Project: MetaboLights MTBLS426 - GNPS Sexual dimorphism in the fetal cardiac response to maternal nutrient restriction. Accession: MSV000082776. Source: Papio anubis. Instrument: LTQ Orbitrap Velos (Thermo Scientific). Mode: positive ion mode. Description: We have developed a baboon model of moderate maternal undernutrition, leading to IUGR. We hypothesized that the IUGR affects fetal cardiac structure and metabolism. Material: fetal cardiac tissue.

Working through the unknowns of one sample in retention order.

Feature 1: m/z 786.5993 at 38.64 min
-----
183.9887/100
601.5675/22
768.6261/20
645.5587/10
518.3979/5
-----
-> Best ion formula, uncertain: C44H85NO8P+.

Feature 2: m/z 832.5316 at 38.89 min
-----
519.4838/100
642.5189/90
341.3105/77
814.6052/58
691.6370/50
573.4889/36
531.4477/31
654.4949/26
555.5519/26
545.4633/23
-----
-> Best ion formula, uncertain: C43H79NO12P+.

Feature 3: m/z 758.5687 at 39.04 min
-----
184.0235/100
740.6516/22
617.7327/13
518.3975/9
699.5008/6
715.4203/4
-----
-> Best ion formula, uncertain: C42H81NO8P+.

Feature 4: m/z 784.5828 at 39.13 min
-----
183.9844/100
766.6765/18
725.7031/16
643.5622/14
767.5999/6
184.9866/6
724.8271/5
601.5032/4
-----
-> Best ion formula, uncertain: C44H83NO8P+. Some main peaks are unassigned, so the spectrum may be mixed.

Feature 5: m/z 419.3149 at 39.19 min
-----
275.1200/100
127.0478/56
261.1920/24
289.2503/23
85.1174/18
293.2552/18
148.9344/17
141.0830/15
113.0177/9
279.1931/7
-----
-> Best ion formula, uncertain: C26H43O4+. This scan alone may not settle the call. Some main peaks are unassigned, so the spectrum may be mixed.

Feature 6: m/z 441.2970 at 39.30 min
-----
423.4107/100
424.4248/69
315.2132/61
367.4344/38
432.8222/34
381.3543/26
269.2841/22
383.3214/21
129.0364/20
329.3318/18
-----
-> Best ion formula, uncertain: C26H42NaO4+. Another ion of the same compound would help confirm this.

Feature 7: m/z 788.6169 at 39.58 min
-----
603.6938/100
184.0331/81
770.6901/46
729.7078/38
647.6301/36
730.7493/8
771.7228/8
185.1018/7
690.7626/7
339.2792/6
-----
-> Best ion formula, uncertain: C44H87NO8P+. This scan alone may not settle the call. Some main peaks are unassigned, so the spectrum may be mixed.

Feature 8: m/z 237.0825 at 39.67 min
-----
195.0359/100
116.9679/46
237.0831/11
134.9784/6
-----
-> Likely calcium adduct ion: CaC8H21O3S+.

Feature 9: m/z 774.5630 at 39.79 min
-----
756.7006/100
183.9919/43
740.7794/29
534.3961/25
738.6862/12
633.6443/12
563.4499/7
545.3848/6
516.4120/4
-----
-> Best ion formula, uncertain: C42H81NO9P+. Some main peaks are unassigned, so the spectrum may be mixed.

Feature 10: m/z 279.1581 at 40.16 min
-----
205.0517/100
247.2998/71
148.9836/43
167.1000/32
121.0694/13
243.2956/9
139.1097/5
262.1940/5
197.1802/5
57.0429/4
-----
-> The ion is C16H23O4+. This scan alone may not settle the call. Some main peaks are unassigned, so the spectrum may be mixed.

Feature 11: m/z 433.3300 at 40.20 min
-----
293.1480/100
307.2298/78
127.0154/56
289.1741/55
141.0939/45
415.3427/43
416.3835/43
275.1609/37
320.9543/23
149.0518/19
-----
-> Best ion formula, uncertain: C27H45O4+. This scan alone may not settle the call. Some main peaks are unassigned, so the spectrum may be mixed.

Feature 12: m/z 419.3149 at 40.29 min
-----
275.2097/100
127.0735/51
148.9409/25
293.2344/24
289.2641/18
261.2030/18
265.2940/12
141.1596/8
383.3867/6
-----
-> Best ion formula, uncertain: C26H43O4+. This scan alone may not settle the call. Some main peaks are unassigned, so the spectrum may be mixed.

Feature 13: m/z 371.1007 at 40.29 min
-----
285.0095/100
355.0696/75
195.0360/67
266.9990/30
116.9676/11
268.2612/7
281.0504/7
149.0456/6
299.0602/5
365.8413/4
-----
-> Reads as siloxane background ion.

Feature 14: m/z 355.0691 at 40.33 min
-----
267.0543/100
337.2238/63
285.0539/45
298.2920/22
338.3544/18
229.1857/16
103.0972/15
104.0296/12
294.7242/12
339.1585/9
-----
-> Reads as siloxane background ion. This scan alone may not settle the call.

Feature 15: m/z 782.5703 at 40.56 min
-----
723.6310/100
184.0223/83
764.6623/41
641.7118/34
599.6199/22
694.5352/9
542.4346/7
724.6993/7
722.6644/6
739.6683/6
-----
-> Best ion formula, uncertain: C44H81NO8P+. This scan alone may not settle the call. Some main peaks are unassigned, so the spectrum may be mixed.

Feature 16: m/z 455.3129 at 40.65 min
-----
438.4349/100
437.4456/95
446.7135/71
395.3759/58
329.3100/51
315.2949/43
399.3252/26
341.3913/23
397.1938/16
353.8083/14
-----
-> Best ion formula, uncertain: C27H44NaO4+. This scan alone may not settle the call. Some main peaks are unassigned, so the spectrum may be mixed.

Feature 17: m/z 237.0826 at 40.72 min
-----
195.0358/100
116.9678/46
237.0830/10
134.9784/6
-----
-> Likely calcium adduct ion: CaC8H21O3S+.

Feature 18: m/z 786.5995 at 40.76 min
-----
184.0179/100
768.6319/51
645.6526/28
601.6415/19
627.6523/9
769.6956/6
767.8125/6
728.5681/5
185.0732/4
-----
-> Best ion formula, uncertain: C44H85NO8P+. Some main peaks are unassigned, so the spectrum may be mixed.

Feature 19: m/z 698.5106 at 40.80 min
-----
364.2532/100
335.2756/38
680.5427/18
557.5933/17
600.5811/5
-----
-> The ion is C39H73NO7P+. Class: Glycerophospholipids. This scan alone may not settle the call.

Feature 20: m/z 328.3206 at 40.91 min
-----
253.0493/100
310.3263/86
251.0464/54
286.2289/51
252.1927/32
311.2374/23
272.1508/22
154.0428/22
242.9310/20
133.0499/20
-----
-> Best ion formula, uncertain: C20H42NO2+. Some main peaks are unassigned, so the spectrum may be mixed.

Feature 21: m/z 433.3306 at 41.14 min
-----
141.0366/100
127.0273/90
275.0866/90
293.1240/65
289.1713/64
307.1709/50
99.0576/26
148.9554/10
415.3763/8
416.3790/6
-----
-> Best ion formula, uncertain: C27H45O4+. This scan alone may not settle the call. Some main peaks are unassigned, so the spectrum may be mixed.

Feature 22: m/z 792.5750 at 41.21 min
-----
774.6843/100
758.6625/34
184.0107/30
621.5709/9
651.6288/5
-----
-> Best ion formula, uncertain: C42H83NO10P+. This scan alone may not settle the call. Some main peaks are unassigned, so the spectrum may be mixed.

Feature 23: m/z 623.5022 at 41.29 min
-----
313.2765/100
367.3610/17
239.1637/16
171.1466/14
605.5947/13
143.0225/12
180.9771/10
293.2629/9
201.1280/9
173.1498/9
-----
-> The ion is C41H67O4+. This scan alone may not settle the call.

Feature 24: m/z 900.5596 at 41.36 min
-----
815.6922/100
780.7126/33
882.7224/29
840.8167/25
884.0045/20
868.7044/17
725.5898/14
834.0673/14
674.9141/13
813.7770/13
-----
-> Best ion formula, uncertain: C47H83NO13P+. Another ion of the same compound would help confirm this. Some main peaks are unassigned, so the spectrum may be mixed.

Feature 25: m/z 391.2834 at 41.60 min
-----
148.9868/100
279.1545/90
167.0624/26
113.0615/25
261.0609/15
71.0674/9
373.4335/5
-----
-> Best ion formula, uncertain: C24H39O4+. Some main peaks are unassigned, so the spectrum may be mixed.

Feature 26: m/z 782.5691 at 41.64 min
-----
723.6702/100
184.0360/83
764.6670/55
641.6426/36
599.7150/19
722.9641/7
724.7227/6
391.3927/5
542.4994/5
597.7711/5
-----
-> Best ion formula, uncertain: C44H81NO8P+. Some main peaks are unassigned, so the spectrum may be mixed.

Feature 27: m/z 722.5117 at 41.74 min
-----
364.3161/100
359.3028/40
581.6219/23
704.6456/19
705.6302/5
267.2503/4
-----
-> The ion is C41H73NO7P+. This scan alone may not settle the call.

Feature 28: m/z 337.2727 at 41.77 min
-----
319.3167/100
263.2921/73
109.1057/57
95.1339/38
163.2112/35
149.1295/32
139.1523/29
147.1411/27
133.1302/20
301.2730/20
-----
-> Best ion formula, uncertain: C21H37O3+. Some main peaks are unassigned, so the spectrum may be mixed.

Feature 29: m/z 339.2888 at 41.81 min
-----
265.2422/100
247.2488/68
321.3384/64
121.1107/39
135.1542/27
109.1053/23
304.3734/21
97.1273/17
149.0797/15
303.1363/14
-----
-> The ion is C21H39O3+. This scan alone may not settle the call. Some main peaks are unassigned, so the spectrum may be mixed.

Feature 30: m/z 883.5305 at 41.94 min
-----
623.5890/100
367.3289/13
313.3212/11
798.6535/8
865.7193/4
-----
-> Best ion formula, uncertain: C47H80O13P+. This scan alone may not settle the call. Some main peaks are unassigned, so the spectrum may be mixed.

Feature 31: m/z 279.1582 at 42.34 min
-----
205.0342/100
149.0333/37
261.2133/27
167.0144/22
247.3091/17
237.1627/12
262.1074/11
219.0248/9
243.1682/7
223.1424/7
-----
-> The ion is C16H23O4+. This scan alone may not settle the call. Some main peaks are unassigned, so the spectrum may be mixed.

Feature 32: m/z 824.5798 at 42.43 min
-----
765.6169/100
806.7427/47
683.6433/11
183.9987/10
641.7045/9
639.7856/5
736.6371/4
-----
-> Best ion formula, uncertain: C46H83NO9P+. This scan alone may not settle the call.

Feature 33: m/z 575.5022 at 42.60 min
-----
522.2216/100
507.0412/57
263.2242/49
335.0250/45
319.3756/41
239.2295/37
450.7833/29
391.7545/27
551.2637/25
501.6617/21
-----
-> The ion is C37H67O4+. This scan alone may not settle the call. Some main peaks are unassigned, so the spectrum may be mixed.

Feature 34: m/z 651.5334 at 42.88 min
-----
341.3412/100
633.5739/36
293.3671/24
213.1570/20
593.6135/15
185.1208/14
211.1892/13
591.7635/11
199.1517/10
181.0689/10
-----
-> Best ion formula, uncertain: C43H71O4+.
